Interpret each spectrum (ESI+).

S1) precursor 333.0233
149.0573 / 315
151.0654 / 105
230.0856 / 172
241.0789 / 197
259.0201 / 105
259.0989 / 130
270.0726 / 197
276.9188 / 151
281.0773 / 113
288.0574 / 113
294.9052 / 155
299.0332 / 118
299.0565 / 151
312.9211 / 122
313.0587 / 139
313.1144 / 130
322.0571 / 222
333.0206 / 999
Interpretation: Tentative composition C14H9ClF2N2NaO2+. This scan alone may not settle the call. Much of the strong signal is not assigned to this ion. RT 369 s.

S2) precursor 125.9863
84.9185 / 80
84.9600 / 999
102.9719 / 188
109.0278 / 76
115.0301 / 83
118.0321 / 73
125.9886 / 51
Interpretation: Probably not a sample metabolite as such: calcium adduct ion, CaC3H4NO2+. RT 372 s.

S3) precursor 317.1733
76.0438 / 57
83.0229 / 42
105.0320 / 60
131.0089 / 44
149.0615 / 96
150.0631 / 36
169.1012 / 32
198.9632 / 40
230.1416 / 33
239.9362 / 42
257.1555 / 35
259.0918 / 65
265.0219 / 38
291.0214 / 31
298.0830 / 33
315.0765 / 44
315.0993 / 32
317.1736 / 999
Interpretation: Tentative composition C17H26NaO4+. This scan alone may not settle the call. RT 375 s.

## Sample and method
Species: Citrus sinensis
Mass spectrometer: maXis 4G
Preparation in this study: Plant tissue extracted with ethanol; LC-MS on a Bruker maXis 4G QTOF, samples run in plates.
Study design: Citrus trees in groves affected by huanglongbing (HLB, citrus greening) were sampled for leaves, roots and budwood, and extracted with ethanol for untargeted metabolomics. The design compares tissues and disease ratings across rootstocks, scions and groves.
Run details: material: Leaf; genotype: rootstock: Swingle; hlb disease rating: 1; strain: Hamlin
Study: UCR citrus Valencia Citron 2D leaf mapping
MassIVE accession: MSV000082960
